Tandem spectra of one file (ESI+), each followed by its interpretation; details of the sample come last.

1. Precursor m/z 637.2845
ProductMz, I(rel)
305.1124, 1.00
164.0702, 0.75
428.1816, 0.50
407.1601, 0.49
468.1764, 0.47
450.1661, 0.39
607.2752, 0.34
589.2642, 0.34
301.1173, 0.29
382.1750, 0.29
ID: Tentative composition C32H45O13+. This ion alone may not settle the call. Much of the strong signal is not assigned to this ion. Retention 284 s.

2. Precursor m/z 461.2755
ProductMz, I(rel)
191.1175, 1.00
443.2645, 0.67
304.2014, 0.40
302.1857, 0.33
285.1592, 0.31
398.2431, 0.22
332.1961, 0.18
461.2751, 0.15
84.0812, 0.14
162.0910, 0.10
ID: Tentatively CCC(C)C1NC(=O)C(N)Cc2cc(ccc2OC)C=CNC(=O)C(C(C)(O)CC)NC1=O or a related isomer (C24H36N4O5, [M+H]+). Retention 279 s.
Possible structures for C24H36N4O5 [M+H]+ (probability): 0.41 CCC(C)C1NC(=O)C(N)Cc2cc(ccc2OC)C=CNC(=O)C(C(C)(O)CC)NC1=O; 0.59 not listed
Fragment ions: m/z 461.2751 C24H37N4O5+ precursor; m/z 443.2645 C24H35N4O4+ (loss of H2O); m/z 398.2431 C23H32N3O3+ (loss of CH5NO2); m/z 332.1961 C18H26N3O3+; m/z 304.2014 C17H26N3O2+; m/z 302.1857 C17H24N3O2+; m/z 285.1592 C17H21N2O2+; m/z 191.1175 C11H15N2O+; m/z 162.0910 C10H12NO+; m/z 84.0812 C5H10N+

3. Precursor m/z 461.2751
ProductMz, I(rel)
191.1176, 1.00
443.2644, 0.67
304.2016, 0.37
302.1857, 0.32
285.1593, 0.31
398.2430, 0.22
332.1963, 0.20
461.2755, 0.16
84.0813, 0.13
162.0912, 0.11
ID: Tentatively CCC(C)C1NC(=O)C(N)Cc2cc(ccc2OC)C=CNC(=O)C(C(C)(O)CC)NC1=O or a related isomer (C24H36N4O5, [M+H]+). Class: Polypeptides. Retention 280 s.
Possible structures for C24H36N4O5 [M+H]+ (probability): 0.41 CCC(C)C1NC(=O)C(N)Cc2cc(ccc2OC)C=CNC(=O)C(C(C)(O)CC)NC1=O; 0.59 not listed
Fragment ions: m/z 461.2755 C24H37N4O5+ precursor; m/z 443.2644 C24H35N4O4+ (loss of H2O); m/z 398.2430 C23H32N3O3+ (loss of CH5NO2); m/z 332.1963 C18H26N3O3+; m/z 304.2016 C17H26N3O2+; m/z 302.1857 C17H24N3O2+; m/z 285.1593 C17H21N2O2+; m/z 191.1176 C11H15N2O+; m/z 162.0912 C10H12NO+; m/z 84.0813 C5H10N+

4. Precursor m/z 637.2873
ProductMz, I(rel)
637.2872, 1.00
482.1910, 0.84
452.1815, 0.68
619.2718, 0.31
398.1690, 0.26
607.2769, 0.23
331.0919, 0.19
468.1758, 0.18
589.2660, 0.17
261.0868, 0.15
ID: Neutral losses: CH2O to 607.2769. Retention 281 s.

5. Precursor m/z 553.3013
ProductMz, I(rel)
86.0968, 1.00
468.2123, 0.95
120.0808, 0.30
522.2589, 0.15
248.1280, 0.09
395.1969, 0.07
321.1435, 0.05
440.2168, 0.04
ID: Tentative composition C30H41N4O6+. This scan alone may not settle the call. Retention 281 s.
Possible structures for C30H40N4O6 [M+H]+ (probability): 0.25 cyFLLY, CC(C)CC1NC(=O)C(NC(=O)C(N)Cc2ccccc2)C(C(C)C)Oc2ccc(cc2)CC(C(=O)O)NC1=O; 0.75 not listed
Fragment ions: m/z 522.2589 C29H36N3O6+ (loss of CH5N); m/z 468.2123 C25H30N3O6+ (loss of C5H11N); m/z 440.2168 C24H30N3O5+; m/z 395.1969 C23H27N2O4+; m/z 321.1435 C16H21N2O5+; m/z 248.1280 C14H18NO3+; m/z 120.0808 C8H10N+; m/z 86.0968 C5H12N+

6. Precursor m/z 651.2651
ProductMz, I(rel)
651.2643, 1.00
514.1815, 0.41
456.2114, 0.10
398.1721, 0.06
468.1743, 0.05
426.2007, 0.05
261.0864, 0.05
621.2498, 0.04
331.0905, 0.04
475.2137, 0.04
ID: Tentative composition C33H39N4O10+. This scan alone may not settle the call. Retention 278 s.
Fragment ions: m/z 651.2643 C33H39N4O10+ precursor; m/z 514.1815 C25H28N3O9+; m/z 468.1743 C21H28N2O10+•; m/z 398.1721 C21H24N3O5+; m/z 261.0864 C13H13N2O4+

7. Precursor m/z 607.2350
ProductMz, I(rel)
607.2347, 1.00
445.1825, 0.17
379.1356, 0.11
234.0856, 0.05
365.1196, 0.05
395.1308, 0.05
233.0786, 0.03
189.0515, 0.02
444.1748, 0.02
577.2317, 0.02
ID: Tentatively COc1cc(CCCO)cc(OC)c1OC(CO)Cc1cc(OC)c(OC2OC(CO)C(O)C(O)C2O)c(OC)c1 or a related isomer (C28H40O13, [M+Na]+). Class: Lignan glycosides. Retention 280 s.
Possible structures for C28H40O13 [M+Na]+ (probability): 0.52 COc1cc(CCCO)cc(OC)c1OC(CO)Cc1cc(OC)c(OC2OC(CO)C(O)C(O)C2O)c(OC)c1; 0.48 not listed
Fragment ions: m/z 607.2347 C28H40NaO13+ precursor; m/z 445.1825 C22H30NaO8+; m/z 395.1308 C17H24NaO9+; m/z 379.1356 C17H24NaO8+; m/z 365.1196 C16H22NaO8+; m/z 234.0856 C11H15NaO4+•; m/z 233.0786 C11H14NaO4+; m/z 189.0515 C9H10NaO3+

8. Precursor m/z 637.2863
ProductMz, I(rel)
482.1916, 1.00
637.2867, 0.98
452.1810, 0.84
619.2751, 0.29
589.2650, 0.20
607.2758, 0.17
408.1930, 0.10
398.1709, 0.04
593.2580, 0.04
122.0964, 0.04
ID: Ranked ion formulas (unconfirmed): C33H41N4O9+ (95% of fragment height). Neutral losses: H2O to 619.2751, CH2O to 607.2758. Retention 279 s.

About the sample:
Sample origin: Selaginella kraussiana
Instrument: Orbitrap Fusion
Setting: botanical garden, adult live plants
Project: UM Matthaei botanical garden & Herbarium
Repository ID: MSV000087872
